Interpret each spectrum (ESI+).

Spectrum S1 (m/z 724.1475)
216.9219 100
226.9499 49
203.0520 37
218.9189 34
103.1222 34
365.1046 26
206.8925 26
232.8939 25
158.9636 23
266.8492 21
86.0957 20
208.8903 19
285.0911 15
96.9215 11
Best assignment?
Fragments with one fitting formula: 103.1222 C5H15N2+, 86.0957 C5H12N+. Often a marker: 86.0957 (leucine or isoleucine immonium); isomers are possible. Formula: undetermined. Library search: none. Retention time: 0.2 min.

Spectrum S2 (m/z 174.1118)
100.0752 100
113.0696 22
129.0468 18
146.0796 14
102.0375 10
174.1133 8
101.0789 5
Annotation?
Ion C8H16NO3+, likely [M+H]+ of C8H15NO3; structure open. Retention time: 0.3 min.
Structure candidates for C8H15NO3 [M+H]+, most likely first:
  0.13 methyl 3-morpholin-4-ylpropanoate, COC(=O)CCN1CCOCC1
  0.11 ethyl 2-morpholin-4-ylacetate, CCOC(=O)CN1CCOCC1
  0.76 something else
Peaks:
  174.1133: precursor
  146.0796: C6H12NO3+ (loss of C2H4)
  100.0752: C5H10NO+ (loss of C3H6O2)

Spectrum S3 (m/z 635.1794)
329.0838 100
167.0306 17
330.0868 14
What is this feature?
Ion formula probably C24H36NaO18+. Retention time: 0.4 min.
Peaks:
  167.0306: C6H8NaO4+

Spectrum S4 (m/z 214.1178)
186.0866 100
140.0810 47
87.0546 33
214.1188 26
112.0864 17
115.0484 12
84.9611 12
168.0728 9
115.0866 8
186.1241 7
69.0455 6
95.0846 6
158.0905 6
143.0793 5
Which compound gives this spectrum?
Losses from the precursor: C2H4 to 186.0866. Fragments with one fitting formula: 140.0810 C6H10N3O+, 115.0866 C5H11N2O+, 112.0864 C5H10N3+, 95.0846 C7H11+, 87.0546 C3H7N2O+. Ranked ion formulas (unconfirmed): C9H16N3O3+, score 0.42. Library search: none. Retention time: 0.6 min.

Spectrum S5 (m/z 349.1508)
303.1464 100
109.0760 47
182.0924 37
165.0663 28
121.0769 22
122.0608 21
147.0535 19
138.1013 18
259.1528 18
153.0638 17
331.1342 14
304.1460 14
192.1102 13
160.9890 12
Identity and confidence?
Fragments with one fitting formula: 138.1013 C7H12N3+, 109.0760 C6H9N2+. Formula: undetermined. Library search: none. Retention time: 0.6 min.

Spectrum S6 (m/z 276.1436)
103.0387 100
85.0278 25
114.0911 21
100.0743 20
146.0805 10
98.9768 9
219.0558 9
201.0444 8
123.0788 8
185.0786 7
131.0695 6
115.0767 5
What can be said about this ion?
Ion formula probably C12H22NO6+. Retention time: 0.7 min.
Peaks:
  146.0805: C6H12NO3+
  131.0695: C6H11O3+
  114.0911: C6H12NO+
  103.0387: C4H7O3+
  85.0278: C4H5O2+

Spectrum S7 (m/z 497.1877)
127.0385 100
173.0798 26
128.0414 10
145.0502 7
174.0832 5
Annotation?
Losses from the precursor: C12H20O10 to 173.0798. Fragments with one fitting formula: 127.0385 C6H7O3+. Formula: undetermined. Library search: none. Retention time: 2.6 min.

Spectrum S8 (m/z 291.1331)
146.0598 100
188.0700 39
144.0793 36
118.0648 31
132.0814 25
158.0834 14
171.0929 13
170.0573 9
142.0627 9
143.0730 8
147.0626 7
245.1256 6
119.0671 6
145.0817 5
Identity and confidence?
Ion C15H19N2O4+, likely [M+H]+ of C15H18N2O4; structure open. Retention time: 3.3 min.
Structure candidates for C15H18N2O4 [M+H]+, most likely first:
  0.18 CC(CC(=O)O)NC(Cc1c[nH]c2ccccc12)C(=O)O
  0.09 COC(=O)C(C)NC(Cc1c[nH]c2ccccc12)C(=O)O (in silico)
  0.73 something else
Peaks:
  188.0700: C11H10NO2+
  158.0834: C10H10N2+•
  146.0598: C9H8NO+
  144.0793: C10H10N+
  118.0648: C8H8N+

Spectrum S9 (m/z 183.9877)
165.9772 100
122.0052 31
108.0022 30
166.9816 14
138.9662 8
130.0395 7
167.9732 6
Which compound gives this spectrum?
[M+H]+ of C7H5NOS2; best candidate, uncertain: 2-hydroxysulfanyl-1,3-benzothiazole, OSc1nc2ccccc2s1. Retention time: 4.4 min.
Structure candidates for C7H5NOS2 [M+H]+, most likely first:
  0.60 2-hydroxysulfanyl-1,3-benzothiazole, OSc1nc2ccccc2s1
  0.40 something else
Peaks:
  165.9772: C7H4NS2+ (loss of H2O)
  122.0052: C6H4NS+ (loss of CH2OS)
  108.0022: C6H4S+•

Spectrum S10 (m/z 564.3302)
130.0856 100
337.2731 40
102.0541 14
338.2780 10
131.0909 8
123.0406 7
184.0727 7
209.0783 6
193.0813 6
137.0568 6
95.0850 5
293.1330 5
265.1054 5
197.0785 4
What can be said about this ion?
Fragments with one fitting formula: 102.0541 C4H8NO2+, 95.0850 C7H11+. Formula: undetermined. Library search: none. Retention time: 7.1 min.

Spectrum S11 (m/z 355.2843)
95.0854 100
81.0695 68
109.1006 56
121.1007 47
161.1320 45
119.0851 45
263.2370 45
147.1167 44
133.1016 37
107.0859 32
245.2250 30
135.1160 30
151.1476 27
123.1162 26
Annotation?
Ion C21H39O4+, likely [M+H]+ of C21H38O4; structure open. Retention time: 7.2 min.
Peaks:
  263.2370: C18H31O+ (loss of C3H8O3)
  245.2250: C18H29+
  161.1320: C12H17+
  151.1476: C11H19+
  147.1167: C11H15+
  135.1160: C10H15+
  133.1016: C10H13+
  123.1162: C9H15+
  121.1007: C9H13+
  119.0851: C9H11+
  109.1006: C8H13+
  107.0859: C8H11+
  95.0854: C7H11+
  81.0695: C6H9+

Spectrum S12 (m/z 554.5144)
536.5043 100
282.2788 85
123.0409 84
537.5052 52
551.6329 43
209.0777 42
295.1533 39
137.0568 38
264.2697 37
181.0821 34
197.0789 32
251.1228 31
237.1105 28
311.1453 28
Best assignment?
Ion formula C34H68NO4+; adduct and structure open. Much of the strong signal is not assigned to this ion. Retention time: 10.0 min.

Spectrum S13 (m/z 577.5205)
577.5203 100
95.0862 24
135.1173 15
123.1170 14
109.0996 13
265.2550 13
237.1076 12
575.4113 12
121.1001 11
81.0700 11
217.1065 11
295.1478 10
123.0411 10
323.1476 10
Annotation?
Ion formula probably C37H69O4+. Retention time: 12.3 min.

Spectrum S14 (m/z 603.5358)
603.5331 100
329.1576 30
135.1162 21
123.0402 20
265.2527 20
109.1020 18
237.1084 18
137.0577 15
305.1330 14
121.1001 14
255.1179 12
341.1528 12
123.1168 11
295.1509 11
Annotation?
Ion formula probably C39H71O4+. Retention time: 12.3 min.

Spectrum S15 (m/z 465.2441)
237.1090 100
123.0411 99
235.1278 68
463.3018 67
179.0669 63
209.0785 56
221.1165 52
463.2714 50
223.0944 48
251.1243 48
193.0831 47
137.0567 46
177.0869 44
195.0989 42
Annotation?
Formula: undetermined. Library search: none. Retention time: 13.0 min.

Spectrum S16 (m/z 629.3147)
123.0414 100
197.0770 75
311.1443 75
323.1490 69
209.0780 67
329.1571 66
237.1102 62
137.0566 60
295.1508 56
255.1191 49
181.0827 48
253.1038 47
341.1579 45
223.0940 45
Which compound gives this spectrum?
Ranked ion formulas (unconfirmed): C29H50NaO13+, score 0.10. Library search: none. Retention time: 13.0 min.

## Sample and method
Source given for the study: food metagenome
Mass spectrometer: maXis
Preparation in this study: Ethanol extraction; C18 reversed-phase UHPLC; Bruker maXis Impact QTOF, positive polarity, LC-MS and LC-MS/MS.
Extract: ethanol
Material: food
Method: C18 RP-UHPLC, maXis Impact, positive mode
Food: Toasted bread with butter and turkey ham
Setting: Amazon food
Dataset: UrbanizationGradient Foods
